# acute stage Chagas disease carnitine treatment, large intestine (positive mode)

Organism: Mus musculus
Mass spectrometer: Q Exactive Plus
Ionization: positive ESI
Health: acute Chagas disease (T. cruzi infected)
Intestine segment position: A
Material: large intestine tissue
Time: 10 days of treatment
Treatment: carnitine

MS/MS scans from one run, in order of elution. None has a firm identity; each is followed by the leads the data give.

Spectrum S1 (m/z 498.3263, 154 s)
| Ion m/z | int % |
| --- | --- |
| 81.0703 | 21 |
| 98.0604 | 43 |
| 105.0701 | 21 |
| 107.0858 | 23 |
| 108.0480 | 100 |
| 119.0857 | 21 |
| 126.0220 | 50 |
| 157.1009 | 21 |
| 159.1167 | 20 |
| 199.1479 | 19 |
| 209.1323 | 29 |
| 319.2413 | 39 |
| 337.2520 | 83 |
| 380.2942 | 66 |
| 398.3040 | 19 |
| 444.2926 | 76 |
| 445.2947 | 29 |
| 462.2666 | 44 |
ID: [M+H]+ of C27H47NO5S, probably CC(CCC(=O)NCCS(C)=O)C1CCC2C3C(O)CC4CC(O)CCC4(C)C3CC(O)C12C. Estimated probability 0.71.
Candidates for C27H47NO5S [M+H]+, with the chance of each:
  CC(CCC(=O)NCCS(C)=O)C1CCC2C3C(O)CC4CC(O)CCC4(C)C3CC(O)C12C, p=0.71
  other, p=0.29
Annotated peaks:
  m/z 81.0703 C6H9+
  m/z 98.0604 C5H8NO+
  m/z 105.0701 C8H9+
  m/z 107.0858 C8H11+
  m/z 108.0480 C3H10NOS+
  m/z 119.0857 C9H11+
  m/z 126.0220 C2H8NO3S+
  m/z 157.1009 C12H13+
  m/z 159.1167 C12H15+
  m/z 199.1479 C15H19+
  m/z 209.1323 C16H17+
  m/z 319.2413 C24H31+
  m/z 337.2520 C24H33O+
  m/z 380.2942 C26H38NO+
  m/z 444.2926 C27H42NO2S+

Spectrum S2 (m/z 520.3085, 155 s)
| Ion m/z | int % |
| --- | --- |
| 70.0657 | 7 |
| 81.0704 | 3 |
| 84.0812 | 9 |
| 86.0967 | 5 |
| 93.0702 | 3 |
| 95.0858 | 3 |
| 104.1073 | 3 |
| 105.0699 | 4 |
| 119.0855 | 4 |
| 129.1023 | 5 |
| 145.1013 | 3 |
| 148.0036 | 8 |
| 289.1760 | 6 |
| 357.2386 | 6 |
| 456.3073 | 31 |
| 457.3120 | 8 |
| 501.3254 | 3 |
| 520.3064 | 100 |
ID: Best ion formula, uncertain: C27H47NNaO5S+. Estimated probability 0.65.
Candidates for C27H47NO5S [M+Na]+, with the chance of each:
  CC(CCC(=O)NCCS(C)=O)C1CCC2C3C(O)CC4CC(O)CCC4(C)C3CC(O)C12C, p=0.07
  CC1CCC2(C)C(C1)CC(O)C1C2CCC2(C)C(C(C)CCC(=O)NCCS(=O)(=O)O)CCC12, p=0.03
  other, p=0.90
Annotated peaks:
  m/z 70.0657 C4H8N+
  m/z 81.0704 C6H9+
  m/z 84.0812 C5H10N+
  m/z 86.0967 C5H12N+
  m/z 93.0702 C7H9+
  m/z 95.0858 C7H11+
  m/z 104.1073 C5H14NO+
  m/z 105.0699 C8H9+
  m/z 119.0855 C9H11+
  m/z 145.1013 C11H13+
  m/z 456.3073 C26H43NNaO4+
  m/z 520.3064 C27H47NNaO5S+ (precursor)

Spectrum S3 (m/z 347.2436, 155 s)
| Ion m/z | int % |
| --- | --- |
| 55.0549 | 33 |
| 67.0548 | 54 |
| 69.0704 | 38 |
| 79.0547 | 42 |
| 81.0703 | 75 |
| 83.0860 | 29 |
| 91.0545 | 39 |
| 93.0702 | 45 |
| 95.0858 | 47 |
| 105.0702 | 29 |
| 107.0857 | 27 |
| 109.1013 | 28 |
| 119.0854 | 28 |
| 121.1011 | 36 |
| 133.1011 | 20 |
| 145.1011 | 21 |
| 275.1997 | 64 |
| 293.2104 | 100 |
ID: Fragments with one fitting formula: 145.1011 C11H13+, 133.1011 C10H13+, 121.1011 C9H13+, 119.0854 C9H11+, 109.1013 C8H13+, 107.0857 C8H11+, 105.0702 C8H9+, 95.0858 C7H11+, 93.0702 C7H9+, 91.0545 C7H7+, 83.0860 C6H11+, 81.0703 C6H9+, 79.0547 C6H7+, 69.0704 C5H9+, 67.0548 C5H7+, 55.0549 C4H7+.

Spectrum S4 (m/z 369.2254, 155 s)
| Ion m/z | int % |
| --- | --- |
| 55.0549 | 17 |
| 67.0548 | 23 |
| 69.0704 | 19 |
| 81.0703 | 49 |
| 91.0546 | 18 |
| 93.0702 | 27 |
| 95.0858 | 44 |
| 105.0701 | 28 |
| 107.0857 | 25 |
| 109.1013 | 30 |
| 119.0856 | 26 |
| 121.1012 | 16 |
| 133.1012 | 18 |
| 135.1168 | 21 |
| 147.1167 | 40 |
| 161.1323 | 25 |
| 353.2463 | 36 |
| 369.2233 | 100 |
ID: Fragments with one fitting formula: 161.1323 C12H17+, 147.1167 C11H15+, 135.1168 C10H15+, 133.1012 C10H13+, 121.1012 C9H13+, 119.0856 C9H11+, 109.1013 C8H13+, 107.0857 C8H11+, 105.0701 C8H9+, 95.0858 C7H11+, 93.0702 C7H9+, 91.0546 C7H7+, 81.0703 C6H9+, 69.0704 C5H9+, 67.0548 C5H7+, 55.0549 C4H7+.

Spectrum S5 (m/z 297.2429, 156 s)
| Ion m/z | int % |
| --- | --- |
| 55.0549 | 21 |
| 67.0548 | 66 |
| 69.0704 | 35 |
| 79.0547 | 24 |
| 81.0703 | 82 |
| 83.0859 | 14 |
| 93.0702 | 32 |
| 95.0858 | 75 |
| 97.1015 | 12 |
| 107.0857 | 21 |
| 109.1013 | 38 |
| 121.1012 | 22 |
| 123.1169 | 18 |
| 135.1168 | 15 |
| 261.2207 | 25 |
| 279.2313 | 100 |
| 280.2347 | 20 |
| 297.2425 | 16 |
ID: A weak lead: FA 18:1;O2, C18H34O4, [M+H-H2O]+. Estimated probability 0.55.
Annotated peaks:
  m/z 55.0549 C4H7+
  m/z 67.0548 C5H7+
  m/z 69.0704 C5H9+
  m/z 79.0547 C6H7+
  m/z 81.0703 C6H9+
  m/z 83.0859 C6H11+
  m/z 93.0702 C7H9+
  m/z 95.0858 C7H11+
  m/z 97.1015 C7H13+
  m/z 107.0857 C8H11+
  m/z 109.1013 C8H13+
  m/z 121.1012 C9H13+
  m/z 123.1169 C9H15+
  m/z 135.1168 C10H15+
  m/z 261.2207 C18H29O+
  m/z 279.2313 C18H31O2+
  m/z 297.2425 C18H33O3+ (precursor)

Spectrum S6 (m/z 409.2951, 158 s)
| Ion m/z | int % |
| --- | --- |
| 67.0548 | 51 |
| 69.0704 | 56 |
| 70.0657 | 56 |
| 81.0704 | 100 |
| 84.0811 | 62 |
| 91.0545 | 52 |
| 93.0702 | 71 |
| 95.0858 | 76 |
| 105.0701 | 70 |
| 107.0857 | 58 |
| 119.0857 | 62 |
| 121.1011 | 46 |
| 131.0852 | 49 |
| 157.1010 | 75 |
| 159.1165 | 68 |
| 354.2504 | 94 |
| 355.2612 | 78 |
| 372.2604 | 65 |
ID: Fragments with one fitting formula: 159.1165 C12H15+, 157.1010 C12H13+, 131.0852 C10H11+, 121.1011 C9H13+, 119.0857 C9H11+, 107.0857 C8H11+, 105.0701 C8H9+, 95.0858 C7H11+, 93.0702 C7H9+, 91.0545 C7H7+, 84.0811 C5H10N+, 81.0704 C6H9+, 70.0657 C4H8N+, 69.0704 C5H9+, 67.0548 C5H7+.

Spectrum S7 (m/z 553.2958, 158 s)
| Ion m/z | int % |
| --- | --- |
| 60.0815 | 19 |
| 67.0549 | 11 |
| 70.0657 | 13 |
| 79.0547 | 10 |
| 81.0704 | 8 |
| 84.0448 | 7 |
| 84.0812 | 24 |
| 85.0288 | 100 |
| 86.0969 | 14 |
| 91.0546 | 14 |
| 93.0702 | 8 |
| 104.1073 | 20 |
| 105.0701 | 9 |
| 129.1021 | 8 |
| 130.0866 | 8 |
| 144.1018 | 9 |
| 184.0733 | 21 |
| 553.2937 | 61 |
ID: Best ion formula, uncertain: C23H42N6NaO8+. The call may need more than this one scan. Estimated probability 0.54.
Annotated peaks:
  m/z 60.0815 C3H10N+
  m/z 67.0549 C5H7+
  m/z 70.0657 C4H8N+
  m/z 79.0547 C6H7+
  m/z 81.0704 C6H9+
  m/z 84.0448 C4H6NO+
  m/z 84.0812 C5H10N+
  m/z 85.0288 C4H5O2+
  m/z 86.0969 C5H12N+
  m/z 91.0546 C7H7+
  m/z 93.0702 C7H9+
  m/z 104.1073 C5H14NO+
  m/z 105.0701 C8H9+
  m/z 129.1021 C6H13N2O+
  m/z 130.0866 C6H12NO2+
  m/z 144.1018 C7H14NO2+
  m/z 184.0733 C10H11NNaO+
  m/z 553.2937 C23H42N6NaO8+ (precursor)

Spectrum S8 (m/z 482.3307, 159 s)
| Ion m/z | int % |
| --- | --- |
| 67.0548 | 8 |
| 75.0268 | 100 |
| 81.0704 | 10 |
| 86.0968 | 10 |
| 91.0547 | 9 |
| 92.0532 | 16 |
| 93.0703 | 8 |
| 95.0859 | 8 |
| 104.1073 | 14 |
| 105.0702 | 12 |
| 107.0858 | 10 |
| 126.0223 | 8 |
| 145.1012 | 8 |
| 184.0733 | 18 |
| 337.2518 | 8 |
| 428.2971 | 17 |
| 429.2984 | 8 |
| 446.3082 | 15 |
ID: Best ion formula, uncertain: C27H48NO4S+. Class: Steroids and steroid derivatives. This scan alone may not settle the call. Estimated probability 0.87.
Annotated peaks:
  m/z 67.0548 C5H7+
  m/z 75.0268 C3H7S+
  m/z 81.0704 C6H9+
  m/z 86.0968 C5H12N+
  m/z 91.0547 C7H7+
  m/z 92.0532 C3H10NS+
  m/z 93.0703 C7H9+
  m/z 95.0859 C7H11+
  m/z 104.1073 C5H14NO+
  m/z 105.0702 C8H9+
  m/z 107.0858 C8H11+
  m/z 126.0223 C2H8NO3S+
  m/z 145.1012 C11H13+
  m/z 184.0733 C9H12O4+•
  m/z 337.2518 C24H33O+
  m/z 428.2971 C27H42NOS+
  m/z 446.3082 C27H44NO2S+

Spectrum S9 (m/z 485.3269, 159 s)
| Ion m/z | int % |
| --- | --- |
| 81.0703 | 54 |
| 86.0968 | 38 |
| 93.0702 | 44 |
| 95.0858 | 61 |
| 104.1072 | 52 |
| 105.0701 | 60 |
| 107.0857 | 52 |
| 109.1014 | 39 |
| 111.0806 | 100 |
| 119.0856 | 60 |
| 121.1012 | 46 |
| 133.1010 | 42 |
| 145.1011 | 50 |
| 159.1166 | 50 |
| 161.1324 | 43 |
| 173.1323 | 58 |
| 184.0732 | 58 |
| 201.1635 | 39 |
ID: Tentative formulas, best first: C31H41N4O+ (90% of fragment height). Fragments with one fitting formula: 173.1323 C13H17+, 161.1324 C12H17+, 159.1166 C12H15+, 145.1011 C11H13+, 133.1010 C10H13+, 121.1012 C9H13+, 119.0856 C9H11+, 109.1014 C8H13+, 107.0857 C8H11+, 105.0701 C8H9+, 104.1072 C5H14NO+, 95.0858 C7H11+, 93.0702 C7H9+, 86.0968 C5H12N+, 81.0703 C6H9+.

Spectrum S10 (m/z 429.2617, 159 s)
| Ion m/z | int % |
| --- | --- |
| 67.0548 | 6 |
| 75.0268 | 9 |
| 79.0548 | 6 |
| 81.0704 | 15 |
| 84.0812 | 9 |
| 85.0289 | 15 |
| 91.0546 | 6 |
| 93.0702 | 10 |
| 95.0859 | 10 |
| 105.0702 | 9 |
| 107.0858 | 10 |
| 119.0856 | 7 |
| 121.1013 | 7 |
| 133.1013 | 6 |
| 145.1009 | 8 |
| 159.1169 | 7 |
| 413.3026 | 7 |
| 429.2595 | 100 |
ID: Tentative formulas, best first: C22H41N2O2S2+ (95% of fragment height). Fragments with one fitting formula: 159.1169 C12H15+, 145.1009 C11H13+, 133.1013 C10H13+, 121.1013 C9H13+, 119.0856 C9H11+, 107.0858 C8H11+, 105.0702 C8H9+, 95.0859 C7H11+, 93.0702 C7H9+, 91.0546 C7H7+, 85.0289 C4H5O2+, 84.0812 C5H10N+, 81.0704 C6H9+, 79.0548 C6H7+, 67.0548 C5H7+.

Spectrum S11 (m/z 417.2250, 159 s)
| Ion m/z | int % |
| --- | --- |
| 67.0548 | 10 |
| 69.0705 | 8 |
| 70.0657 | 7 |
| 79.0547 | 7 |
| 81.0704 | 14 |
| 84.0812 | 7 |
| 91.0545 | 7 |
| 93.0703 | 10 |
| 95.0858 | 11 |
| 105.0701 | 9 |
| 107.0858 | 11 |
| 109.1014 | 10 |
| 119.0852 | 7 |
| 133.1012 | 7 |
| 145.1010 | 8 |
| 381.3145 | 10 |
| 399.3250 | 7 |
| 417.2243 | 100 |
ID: Tentative formulas, best first: C23H28F3N4+ (90% of fragment height). Top candidate: [M+H]+ of C23H27F3N4. If C23H28F3N4+: fragment formulas: 145.1010 C11H13+, 133.1012 C10H13+, 119.0852 C9H11+, 109.1014 C8H13+, 107.0858 C8H11+, 105.0701 C8H9+, 95.0858 C7H11+, 93.0703 C7H9+, 91.0545 C7H7+, 84.0812 C5H10N+, 81.0704 C6H9+, 79.0547 C6H7+, 70.0657 C4H8N+, 69.0705 C5H9+, 67.0548 C5H7+.

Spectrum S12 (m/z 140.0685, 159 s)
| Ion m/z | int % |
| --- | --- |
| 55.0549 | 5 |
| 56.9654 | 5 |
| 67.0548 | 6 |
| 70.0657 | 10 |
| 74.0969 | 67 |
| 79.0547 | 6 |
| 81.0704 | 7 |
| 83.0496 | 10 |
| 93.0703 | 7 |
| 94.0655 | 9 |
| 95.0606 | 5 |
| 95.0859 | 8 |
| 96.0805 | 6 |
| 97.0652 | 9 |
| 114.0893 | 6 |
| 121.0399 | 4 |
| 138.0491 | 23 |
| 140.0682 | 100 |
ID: Best ion formula, uncertain: C5H11NNaO2+. The call may need more than this one scan.

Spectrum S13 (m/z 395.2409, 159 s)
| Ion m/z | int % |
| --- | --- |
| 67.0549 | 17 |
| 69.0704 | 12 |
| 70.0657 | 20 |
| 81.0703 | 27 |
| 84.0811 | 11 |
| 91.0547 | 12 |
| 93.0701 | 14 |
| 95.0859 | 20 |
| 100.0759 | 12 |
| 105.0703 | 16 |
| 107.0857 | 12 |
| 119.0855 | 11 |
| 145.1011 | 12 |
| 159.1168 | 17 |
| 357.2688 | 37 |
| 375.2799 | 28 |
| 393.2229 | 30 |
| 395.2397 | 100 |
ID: Fragments with one fitting formula: 159.1168 C12H15+, 145.1011 C11H13+, 119.0855 C9H11+, 107.0857 C8H11+, 105.0703 C8H9+, 100.0759 C5H10NO+, 95.0859 C7H11+, 93.0701 C7H9+, 91.0547 C7H7+, 84.0811 C5H10N+, 81.0703 C6H9+, 70.0657 C4H8N+, 69.0704 C5H9+, 67.0549 C5H7+.

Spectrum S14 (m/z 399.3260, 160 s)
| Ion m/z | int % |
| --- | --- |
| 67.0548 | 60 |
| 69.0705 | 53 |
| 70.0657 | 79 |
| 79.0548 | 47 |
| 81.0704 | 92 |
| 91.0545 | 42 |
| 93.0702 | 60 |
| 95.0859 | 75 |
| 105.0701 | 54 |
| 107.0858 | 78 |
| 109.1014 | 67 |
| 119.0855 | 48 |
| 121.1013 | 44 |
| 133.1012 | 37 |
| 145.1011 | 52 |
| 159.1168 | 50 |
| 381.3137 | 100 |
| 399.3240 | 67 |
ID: Fragments with one fitting formula: 159.1168 C12H15+, 145.1011 C11H13+, 133.1012 C10H13+, 121.1013 C9H13+, 119.0855 C9H11+, 109.1014 C8H13+, 107.0858 C8H11+, 105.0701 C8H9+, 95.0859 C7H11+, 93.0702 C7H9+, 91.0545 C7H7+, 81.0704 C6H9+, 79.0548 C6H7+, 70.0657 C4H8N+, 69.0705 C5H9+, 67.0548 C5H7+.

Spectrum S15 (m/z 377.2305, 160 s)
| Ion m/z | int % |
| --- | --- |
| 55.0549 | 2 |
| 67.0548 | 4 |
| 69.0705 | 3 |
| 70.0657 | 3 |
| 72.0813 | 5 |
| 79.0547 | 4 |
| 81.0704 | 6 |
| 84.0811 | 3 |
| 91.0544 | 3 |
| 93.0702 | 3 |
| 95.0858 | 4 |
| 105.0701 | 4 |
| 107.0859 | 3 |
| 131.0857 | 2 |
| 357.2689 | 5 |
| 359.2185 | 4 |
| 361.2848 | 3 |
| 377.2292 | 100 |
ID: Fragments with one fitting formula: 131.0857 C10H11+, 107.0859 C8H11+, 105.0701 C8H9+, 95.0858 C7H11+, 93.0702 C7H9+, 91.0544 C7H7+, 84.0811 C5H10N+, 81.0704 C6H9+, 79.0547 C6H7+, 72.0813 C4H10N+, 70.0657 C4H8N+, 69.0705 C5H9+, 67.0548 C5H7+, 55.0549 C4H7+.

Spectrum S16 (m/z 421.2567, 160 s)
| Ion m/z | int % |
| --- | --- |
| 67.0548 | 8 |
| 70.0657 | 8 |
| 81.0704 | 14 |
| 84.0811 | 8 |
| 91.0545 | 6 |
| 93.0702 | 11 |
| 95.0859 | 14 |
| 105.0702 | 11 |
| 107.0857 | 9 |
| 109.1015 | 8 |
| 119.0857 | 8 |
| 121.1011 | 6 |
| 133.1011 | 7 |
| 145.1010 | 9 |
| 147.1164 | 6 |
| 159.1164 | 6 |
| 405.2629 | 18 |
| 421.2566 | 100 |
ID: Fragments with one fitting formula: 159.1164 C12H15+, 147.1164 C11H15+, 145.1010 C11H13+, 133.1011 C10H13+, 121.1011 C9H13+, 119.0857 C9H11+, 109.1015 C8H13+, 107.0857 C8H11+, 105.0702 C8H9+, 95.0859 C7H11+, 93.0702 C7H9+, 91.0545 C7H7+, 84.0811 C5H10N+, 81.0704 C6H9+, 70.0657 C4H8N+, 67.0548 C5H7+.

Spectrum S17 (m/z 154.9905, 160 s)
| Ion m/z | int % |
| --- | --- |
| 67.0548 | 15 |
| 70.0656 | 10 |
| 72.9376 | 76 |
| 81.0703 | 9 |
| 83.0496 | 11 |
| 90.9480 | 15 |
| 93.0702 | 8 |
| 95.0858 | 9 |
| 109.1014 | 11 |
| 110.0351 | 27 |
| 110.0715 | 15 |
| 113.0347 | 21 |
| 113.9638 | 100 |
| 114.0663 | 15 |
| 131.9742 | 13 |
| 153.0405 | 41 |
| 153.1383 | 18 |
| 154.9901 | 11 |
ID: Reads as iron adduct ion (FeC4H7N2O+). Estimated probability 0.94.

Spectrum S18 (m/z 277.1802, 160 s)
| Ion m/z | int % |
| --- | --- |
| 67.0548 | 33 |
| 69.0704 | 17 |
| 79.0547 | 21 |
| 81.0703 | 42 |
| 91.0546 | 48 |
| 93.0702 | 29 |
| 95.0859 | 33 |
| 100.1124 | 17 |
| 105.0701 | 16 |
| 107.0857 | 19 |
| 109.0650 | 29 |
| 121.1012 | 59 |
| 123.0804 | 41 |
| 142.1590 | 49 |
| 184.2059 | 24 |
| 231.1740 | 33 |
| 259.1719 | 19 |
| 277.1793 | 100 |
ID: Losses from the precursor: CH2O2 to 231.1740. Fragments with one fitting formula: 142.1590 C9H20N+, 121.1012 C9H13+, 109.0650 C7H9O+, 107.0857 C8H11+, 105.0701 C8H9+, 100.1124 C6H14N+, 95.0859 C7H11+, 93.0702 C7H9+, 91.0546 C7H7+, 81.0703 C6H9+, 79.0547 C6H7+, 69.0704 C5H9+, 67.0548 C5H7+.

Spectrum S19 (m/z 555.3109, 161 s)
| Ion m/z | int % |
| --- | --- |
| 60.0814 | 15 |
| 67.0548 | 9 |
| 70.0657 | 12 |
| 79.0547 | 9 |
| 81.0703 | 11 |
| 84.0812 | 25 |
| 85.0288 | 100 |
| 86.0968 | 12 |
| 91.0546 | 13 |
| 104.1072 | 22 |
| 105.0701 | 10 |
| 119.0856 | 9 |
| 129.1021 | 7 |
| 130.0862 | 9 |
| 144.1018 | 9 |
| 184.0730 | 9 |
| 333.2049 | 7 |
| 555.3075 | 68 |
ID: Best ion formula, uncertain: C26H48N2NaO7S+. This ion alone may not settle the call. Estimated probability 0.80.
Annotated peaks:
  m/z 60.0814 C3H10N+
  m/z 67.0548 C5H7+
  m/z 70.0657 C4H8N+
  m/z 79.0547 C6H7+
  m/z 81.0703 C6H9+
  m/z 84.0812 C5H10N+
  m/z 85.0288 C4H5O2+
  m/z 86.0968 C5H12N+
  m/z 91.0546 C7H7+
  m/z 104.1072 C5H14NO+
  m/z 105.0701 C8H9+
  m/z 119.0856 C9H11+
  m/z 129.1021 C6H13N2O+
  m/z 130.0862 C6H12NO2+
  m/z 144.1018 C7H14NO2+
  m/z 333.2049 C18H30NaO4+
  m/z 555.3075 C26H48N2NaO7S+ (precursor)

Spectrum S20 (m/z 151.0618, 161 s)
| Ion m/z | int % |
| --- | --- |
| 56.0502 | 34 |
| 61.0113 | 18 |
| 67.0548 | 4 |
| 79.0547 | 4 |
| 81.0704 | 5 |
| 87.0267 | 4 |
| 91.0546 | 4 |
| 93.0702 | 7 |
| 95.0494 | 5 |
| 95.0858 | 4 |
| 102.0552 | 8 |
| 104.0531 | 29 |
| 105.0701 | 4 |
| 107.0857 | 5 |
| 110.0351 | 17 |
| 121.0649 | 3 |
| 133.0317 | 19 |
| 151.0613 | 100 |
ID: Ion formula C6H7N4O+; adduct and structure open.

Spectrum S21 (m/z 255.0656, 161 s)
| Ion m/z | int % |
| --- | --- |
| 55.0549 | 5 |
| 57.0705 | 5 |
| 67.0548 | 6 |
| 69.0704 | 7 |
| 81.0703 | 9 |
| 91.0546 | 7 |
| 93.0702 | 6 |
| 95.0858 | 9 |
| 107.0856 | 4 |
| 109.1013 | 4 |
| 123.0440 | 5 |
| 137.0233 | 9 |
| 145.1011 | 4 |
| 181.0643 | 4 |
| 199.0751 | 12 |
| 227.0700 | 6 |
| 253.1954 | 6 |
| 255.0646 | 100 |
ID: Likely formula C15H10O4 ([M+H]+, ion C15H11O4+).

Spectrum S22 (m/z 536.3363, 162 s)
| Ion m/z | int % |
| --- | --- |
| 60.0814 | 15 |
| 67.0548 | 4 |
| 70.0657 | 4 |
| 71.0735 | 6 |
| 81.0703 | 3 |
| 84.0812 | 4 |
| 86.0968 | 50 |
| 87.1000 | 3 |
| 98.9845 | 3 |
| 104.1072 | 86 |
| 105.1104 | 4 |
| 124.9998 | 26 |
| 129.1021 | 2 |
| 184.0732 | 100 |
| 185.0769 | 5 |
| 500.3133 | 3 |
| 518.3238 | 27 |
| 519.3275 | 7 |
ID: Likely formula C26H50NO8P ([M+H]+, ion C26H51NO8P+). Class: Glycerophospholipids. Estimated probability 0.97.
Annotated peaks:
  m/z 60.0814 C3H10N+
  m/z 86.0968 C5H12N+
  m/z 104.1072 C5H14NO+
  m/z 124.9998 C2H6O4P+
  m/z 184.0732 C5H15NO4P+
  m/z 518.3238 C26H49NO7P+

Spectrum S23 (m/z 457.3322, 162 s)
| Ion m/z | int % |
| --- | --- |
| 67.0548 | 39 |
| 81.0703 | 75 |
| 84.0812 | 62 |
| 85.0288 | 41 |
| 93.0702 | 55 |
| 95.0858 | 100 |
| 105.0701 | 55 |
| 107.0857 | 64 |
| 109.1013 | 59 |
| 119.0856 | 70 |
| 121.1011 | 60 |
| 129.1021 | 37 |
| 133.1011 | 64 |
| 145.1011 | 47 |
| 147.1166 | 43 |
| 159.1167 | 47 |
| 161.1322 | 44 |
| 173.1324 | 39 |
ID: Tentative formulas, best first: C30H41N4+ (91% of fragment height). Fragments with one fitting formula: 173.1324 C13H17+, 161.1322 C12H17+, 159.1167 C12H15+, 147.1166 C11H15+, 145.1011 C11H13+, 133.1011 C10H13+, 121.1011 C9H13+, 119.0856 C9H11+, 109.1013 C8H13+, 107.0857 C8H11+, 105.0701 C8H9+, 95.0858 C7H11+, 93.0702 C7H9+, 85.0288 C4H5O2+, 84.0812 C5H10N+, 81.0703 C6H9+, 67.0548 C5H7+.

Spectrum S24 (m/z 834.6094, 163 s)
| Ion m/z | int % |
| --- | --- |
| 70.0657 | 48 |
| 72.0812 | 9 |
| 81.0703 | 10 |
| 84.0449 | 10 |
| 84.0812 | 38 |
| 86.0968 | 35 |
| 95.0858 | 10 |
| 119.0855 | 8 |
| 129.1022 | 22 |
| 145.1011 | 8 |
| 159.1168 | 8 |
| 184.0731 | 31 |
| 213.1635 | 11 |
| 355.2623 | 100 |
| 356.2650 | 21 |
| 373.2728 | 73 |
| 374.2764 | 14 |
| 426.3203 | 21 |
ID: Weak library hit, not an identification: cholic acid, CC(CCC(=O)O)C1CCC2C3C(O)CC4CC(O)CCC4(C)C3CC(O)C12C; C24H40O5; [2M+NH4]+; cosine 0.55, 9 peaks. Fragments with one fitting formula: 159.1168 C12H15+, 145.1011 C11H13+, 119.0855 C9H11+, 95.0858 C7H11+, 86.0968 C5H12N+, 84.0812 C5H10N+, 84.0449 C4H6NO+, 81.0703 C6H9+, 72.0812 C4H10N+, 70.0657 C4H8N+.

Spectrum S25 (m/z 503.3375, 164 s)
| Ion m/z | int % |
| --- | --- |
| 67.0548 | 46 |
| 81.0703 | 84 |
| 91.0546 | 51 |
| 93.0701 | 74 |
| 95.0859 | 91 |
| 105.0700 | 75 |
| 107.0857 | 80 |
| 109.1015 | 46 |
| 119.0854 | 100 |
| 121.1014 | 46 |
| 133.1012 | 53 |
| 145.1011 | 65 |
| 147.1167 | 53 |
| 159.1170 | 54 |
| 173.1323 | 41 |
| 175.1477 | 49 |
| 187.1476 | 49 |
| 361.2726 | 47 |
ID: Fragments with one fitting formula: 173.1323 C13H17+, 159.1170 C12H15+, 147.1167 C11H15+, 145.1011 C11H13+, 133.1012 C10H13+, 121.1014 C9H13+, 119.0854 C9H11+, 109.1015 C8H13+, 107.0857 C8H11+, 105.0700 C8H9+, 95.0859 C7H11+, 93.0701 C7H9+, 91.0546 C7H7+, 81.0703 C6H9+, 67.0548 C5H7+.
